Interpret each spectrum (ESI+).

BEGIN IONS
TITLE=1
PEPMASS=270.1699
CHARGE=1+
121.0649 100 C8H9O+
138.0910 22 C8H12NO+
69.0704 10 C5H9+
164.0701 9
93.0700 7 C7H9+
203.1920 5
88.0667 5
174.8673 4
END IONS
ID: C14H24NO4+; most likely C14H23NO4 as [M+H]+. No structure assigned. RT 3.2 min.

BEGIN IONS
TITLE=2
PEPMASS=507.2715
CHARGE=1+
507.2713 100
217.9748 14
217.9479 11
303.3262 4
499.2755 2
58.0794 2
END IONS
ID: The ion is C29H40NaO6+. This ion alone may not settle the call. RT 6.0 min.

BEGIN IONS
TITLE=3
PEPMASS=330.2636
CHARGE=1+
74.0970 100 C4H12N+
57.0706 14 C4H9+
182.1150 7
80.0255 6
193.1626 6
58.0477 5
END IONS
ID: Best ion formula, uncertain: C18H36NO4+. RT 2.9 min.
Chance of each structure for C18H35NO4 [M+H]+: 3-[2-carboxyethyl(dodecyl)amino]propanoic acid, CCCCCCCCCCCCN(CCC(=O)O)CCC(=O)O: 0.22; 5-[2-(diethylamino)ethyl]-5-methylundecanedioic acid, CCN(CC)CCC(C)(CCCCCC(=O)O)CCCC(=O)O: 0.04; none of these: 0.74

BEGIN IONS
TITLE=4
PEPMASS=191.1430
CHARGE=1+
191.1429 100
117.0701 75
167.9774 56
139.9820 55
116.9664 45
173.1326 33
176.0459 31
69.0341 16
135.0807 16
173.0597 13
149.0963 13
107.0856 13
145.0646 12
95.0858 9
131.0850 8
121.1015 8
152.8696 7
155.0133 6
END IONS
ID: The ion is C13H19O+. RT 3.3 min.

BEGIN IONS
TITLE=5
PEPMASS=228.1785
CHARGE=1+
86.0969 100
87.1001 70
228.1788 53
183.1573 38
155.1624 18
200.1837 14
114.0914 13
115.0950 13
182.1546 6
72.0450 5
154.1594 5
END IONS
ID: The ion is C12H23N2O2+. The selected precursor is its M+1 isotope peak. RT 3.0 min.

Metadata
Organisms in the study include: Botrytis cinerea, Bacillus subtilis
Acquired on: Q Exactive HF
Method: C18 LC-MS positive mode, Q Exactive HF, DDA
Data set: Botrytis-Bacillus - Interaction
